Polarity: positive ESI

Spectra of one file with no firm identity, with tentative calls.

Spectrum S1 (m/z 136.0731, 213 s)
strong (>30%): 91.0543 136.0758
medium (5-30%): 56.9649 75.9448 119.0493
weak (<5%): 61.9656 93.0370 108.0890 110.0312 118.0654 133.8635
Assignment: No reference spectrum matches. No formula scored well.

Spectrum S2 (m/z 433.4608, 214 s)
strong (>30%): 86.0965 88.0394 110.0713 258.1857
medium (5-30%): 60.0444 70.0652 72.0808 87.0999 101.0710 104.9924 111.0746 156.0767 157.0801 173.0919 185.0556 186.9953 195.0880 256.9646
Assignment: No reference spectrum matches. No formula scored well. Small ions: 156.0767 C6H10N3O2+, 110.0713 C5H8N3+, 88.0394 C3H6NO2+, 86.0965 C5H12N+, 70.0652 C4H8N+.

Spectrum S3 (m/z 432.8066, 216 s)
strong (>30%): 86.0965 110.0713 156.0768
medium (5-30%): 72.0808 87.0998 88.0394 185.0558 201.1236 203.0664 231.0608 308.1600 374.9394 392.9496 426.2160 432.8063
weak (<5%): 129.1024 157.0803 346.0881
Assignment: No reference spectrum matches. No formula scored well. Small ions: 156.0768 C6H10N3O2+, 110.0713 C5H8N3+, 88.0394 C3H6NO2+, 86.0965 C5H12N+, 72.0808 C4H10N+.

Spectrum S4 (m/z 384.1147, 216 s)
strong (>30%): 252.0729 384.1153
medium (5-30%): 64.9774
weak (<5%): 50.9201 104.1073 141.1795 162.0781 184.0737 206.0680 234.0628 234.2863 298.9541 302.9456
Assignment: Tentatively S-N6-succinyladenosine, O=C(O)CC(Nc1ncnc2c1ncn2C1OC(CO)C(O)C1O)C(=O)O (C14H17N5O8, [M+H]+).
Candidates for C14H17N5O8 [M+H]+, with the chance of each: S-N6-succinyladenosine, O=C(O)CC(Nc1ncnc2c1ncn2C1OC(CO)C(O)C1O)C(=O)O (55%); something else (45%)

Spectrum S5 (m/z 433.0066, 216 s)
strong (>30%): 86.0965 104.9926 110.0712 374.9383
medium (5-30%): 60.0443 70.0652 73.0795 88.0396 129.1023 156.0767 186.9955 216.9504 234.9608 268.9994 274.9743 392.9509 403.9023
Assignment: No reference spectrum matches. No formula scored well. Small ions: 156.0767 C6H10N3O2+, 129.1023 C6H13N2O+, 110.0712 C5H8N3+, 86.0965 C5H12N+, 70.0652 C4H8N+.

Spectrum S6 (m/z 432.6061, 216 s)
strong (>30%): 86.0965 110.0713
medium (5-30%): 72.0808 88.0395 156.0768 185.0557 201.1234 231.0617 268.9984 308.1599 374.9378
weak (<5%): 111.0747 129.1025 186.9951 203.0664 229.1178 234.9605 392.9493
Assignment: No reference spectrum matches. No formula scored well. Small ions: 156.0768 C6H10N3O2+, 110.0713 C5H8N3+, 88.0395 C3H6NO2+, 86.0965 C5H12N+, 72.0808 C4H10N+.

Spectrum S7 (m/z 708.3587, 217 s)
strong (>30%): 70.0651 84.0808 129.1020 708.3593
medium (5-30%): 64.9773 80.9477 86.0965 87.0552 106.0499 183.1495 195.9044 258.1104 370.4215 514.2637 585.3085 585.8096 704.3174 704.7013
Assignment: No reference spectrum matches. No formula scored well. Small ions: 129.1020 C6H13N2O+, 106.0499 C3H8NO3+, 86.0965 C5H12N+, 84.0808 C5H10N+, 70.0651 C4H8N+.

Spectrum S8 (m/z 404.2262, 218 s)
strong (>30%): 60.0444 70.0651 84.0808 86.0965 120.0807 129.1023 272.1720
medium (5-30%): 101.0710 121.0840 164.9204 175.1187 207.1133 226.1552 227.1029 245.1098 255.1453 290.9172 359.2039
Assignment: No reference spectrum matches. No formula scored well. Small ions: 129.1023 C6H13N2O+, 120.0807 C8H10N+, 84.0808 C5H10N+, 70.0651 C4H8N+, 60.0444 C2H6NO+.

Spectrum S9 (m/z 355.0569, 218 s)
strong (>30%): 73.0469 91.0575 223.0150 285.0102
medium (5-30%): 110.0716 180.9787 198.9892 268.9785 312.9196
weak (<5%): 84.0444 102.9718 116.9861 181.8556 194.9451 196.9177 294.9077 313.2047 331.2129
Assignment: Likely siloxane background ion.

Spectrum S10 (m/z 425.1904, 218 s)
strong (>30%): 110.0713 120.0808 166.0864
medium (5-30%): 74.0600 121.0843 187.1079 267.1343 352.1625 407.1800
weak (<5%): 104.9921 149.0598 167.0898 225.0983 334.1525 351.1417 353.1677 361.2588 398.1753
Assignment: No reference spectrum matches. No formula scored well. Losses from the precursor: H2O to 407.1800. Small ions: 166.0864 C9H12NO2+, 120.0808 C8H10N+, 110.0713 C5H8N3+, 74.0600 C3H8NO+.

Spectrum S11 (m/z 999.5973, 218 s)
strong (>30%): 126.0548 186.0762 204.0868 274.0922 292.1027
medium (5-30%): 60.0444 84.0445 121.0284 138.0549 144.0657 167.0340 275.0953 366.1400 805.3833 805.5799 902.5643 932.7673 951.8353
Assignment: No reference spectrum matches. No formula scored well. Small ions: 144.0657 C6H10NO3+, 138.0549 C7H8NO2+, 126.0548 C6H8NO2+, 84.0445 C4H6NO+, 60.0444 C2H6NO+.

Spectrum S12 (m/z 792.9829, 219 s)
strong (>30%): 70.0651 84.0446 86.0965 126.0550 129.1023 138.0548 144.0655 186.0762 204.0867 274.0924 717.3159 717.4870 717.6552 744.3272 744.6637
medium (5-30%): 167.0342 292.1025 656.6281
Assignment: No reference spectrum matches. No formula scored well. Small ions: 144.0655 C6H10NO3+, 138.0548 C7H8NO2+, 126.0550 C6H8NO2+, 86.0965 C5H12N+, 70.0651 C4H8N+.

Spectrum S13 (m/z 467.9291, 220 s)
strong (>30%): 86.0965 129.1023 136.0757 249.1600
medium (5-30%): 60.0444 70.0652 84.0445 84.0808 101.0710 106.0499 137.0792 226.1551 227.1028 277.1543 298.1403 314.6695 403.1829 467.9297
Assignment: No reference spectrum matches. No formula scored well. Small ions: 136.0757 C8H10NO+, 129.1023 C6H13N2O+, 106.0499 C3H8NO3+, 86.0965 C5H12N+, 70.0652 C4H8N+.

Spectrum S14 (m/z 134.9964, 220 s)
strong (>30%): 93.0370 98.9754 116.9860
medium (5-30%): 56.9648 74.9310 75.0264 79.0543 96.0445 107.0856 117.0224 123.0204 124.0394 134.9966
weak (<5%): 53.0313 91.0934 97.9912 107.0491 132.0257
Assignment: Likely inorganic or metal-containing ion.

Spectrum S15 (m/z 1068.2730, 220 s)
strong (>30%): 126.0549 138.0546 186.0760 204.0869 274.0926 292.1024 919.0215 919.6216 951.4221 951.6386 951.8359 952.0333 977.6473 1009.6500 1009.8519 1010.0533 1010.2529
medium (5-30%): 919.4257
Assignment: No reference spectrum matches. No formula scored well. Small ions: 138.0546 C7H8NO2+, 126.0549 C6H8NO2+.

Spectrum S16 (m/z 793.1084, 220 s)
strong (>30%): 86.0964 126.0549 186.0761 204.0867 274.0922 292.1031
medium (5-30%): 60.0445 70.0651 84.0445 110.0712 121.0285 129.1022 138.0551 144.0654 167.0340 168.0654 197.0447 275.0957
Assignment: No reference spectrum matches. No formula scored well. Small ions: 144.0654 C6H10NO3+, 138.0551 C7H8NO2+, 129.1022 C6H13N2O+, 126.0549 C6H8NO2+, 86.0964 C5H12N+.

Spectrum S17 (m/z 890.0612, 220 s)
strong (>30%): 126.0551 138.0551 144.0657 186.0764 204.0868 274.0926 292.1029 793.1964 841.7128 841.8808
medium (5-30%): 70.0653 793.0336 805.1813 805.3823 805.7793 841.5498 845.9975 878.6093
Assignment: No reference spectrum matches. No formula scored well. Small ions: 144.0657 C6H10NO3+, 138.0551 C7H8NO2+, 126.0551 C6H8NO2+, 70.0653 C4H8N+.

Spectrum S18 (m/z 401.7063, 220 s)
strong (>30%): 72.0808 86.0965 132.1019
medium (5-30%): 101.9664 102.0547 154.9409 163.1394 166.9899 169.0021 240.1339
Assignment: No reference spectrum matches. No formula scored well. Small ions: 132.1019 C6H14NO2+, 102.0547 C4H8NO2+, 86.0965 C5H12N+, 72.0808 C4H10N+.

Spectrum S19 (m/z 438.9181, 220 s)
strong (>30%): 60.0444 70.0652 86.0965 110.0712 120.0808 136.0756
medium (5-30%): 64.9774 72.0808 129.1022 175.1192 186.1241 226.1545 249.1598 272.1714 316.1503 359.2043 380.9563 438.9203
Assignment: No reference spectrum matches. No formula scored well. Small ions: 136.0756 C8H10NO+, 120.0808 C8H10N+, 86.0965 C5H12N+, 70.0652 C4H8N+, 60.0444 C2H6NO+.

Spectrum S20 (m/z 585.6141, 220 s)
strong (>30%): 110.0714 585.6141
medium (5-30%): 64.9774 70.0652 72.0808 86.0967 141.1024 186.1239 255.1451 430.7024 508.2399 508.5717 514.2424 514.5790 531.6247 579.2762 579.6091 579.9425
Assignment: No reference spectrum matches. No formula scored well. Small ions: 141.1024 C7H13N2O+, 110.0714 C5H8N3+, 86.0967 C5H12N+, 72.0808 C4H10N+, 70.0652 C4H8N+.

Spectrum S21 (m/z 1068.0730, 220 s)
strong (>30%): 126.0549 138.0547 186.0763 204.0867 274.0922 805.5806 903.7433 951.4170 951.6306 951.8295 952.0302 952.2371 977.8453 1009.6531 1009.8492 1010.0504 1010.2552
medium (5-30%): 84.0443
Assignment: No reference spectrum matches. No formula scored well. Small ions: 138.0547 C7H8NO2+, 126.0549 C6H8NO2+, 84.0443 C4H6NO+.

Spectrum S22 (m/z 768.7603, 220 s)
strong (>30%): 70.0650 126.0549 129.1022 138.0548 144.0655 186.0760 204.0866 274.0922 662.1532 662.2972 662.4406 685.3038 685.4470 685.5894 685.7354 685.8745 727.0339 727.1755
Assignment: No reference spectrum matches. No formula scored well. Small ions: 144.0655 C6H10NO3+, 138.0548 C7H8NO2+, 129.1022 C6H13N2O+, 126.0549 C6H8NO2+, 70.0650 C4H8N+.

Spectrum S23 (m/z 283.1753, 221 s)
strong (>30%): 89.0598 133.0861
medium (5-30%): 98.9754 150.0777 151.0806 152.0320 154.0840 177.1125 241.1117 259.0333 259.9976 283.1756
weak (<5%): 102.9684 114.9709 157.0176 199.0650 240.9781 265.1052
Assignment: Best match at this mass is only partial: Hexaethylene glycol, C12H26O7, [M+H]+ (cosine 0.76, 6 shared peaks). Candidate ion formulas, none certain: C12H27O7+, score 0.46. Small ions: 133.0861 C6H13O3+, 89.0598 C4H9O2+.

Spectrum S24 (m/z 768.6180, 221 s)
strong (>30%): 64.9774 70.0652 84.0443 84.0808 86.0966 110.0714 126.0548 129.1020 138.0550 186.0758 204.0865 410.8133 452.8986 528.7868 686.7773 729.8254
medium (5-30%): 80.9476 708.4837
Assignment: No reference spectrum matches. No formula scored well. Small ions: 138.0550 C7H8NO2+, 126.0548 C6H8NO2+, 110.0714 C5H8N3+, 84.0443 C4H6NO+, 70.0652 C4H8N+.

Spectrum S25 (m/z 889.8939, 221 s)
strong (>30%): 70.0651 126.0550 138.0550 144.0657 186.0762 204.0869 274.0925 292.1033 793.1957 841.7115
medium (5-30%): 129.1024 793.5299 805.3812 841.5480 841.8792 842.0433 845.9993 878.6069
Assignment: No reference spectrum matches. No formula scored well. Small ions: 144.0657 C6H10NO3+, 138.0550 C7H8NO2+, 129.1024 C6H13N2O+, 126.0550 C6H8NO2+, 70.0651 C4H8N+.
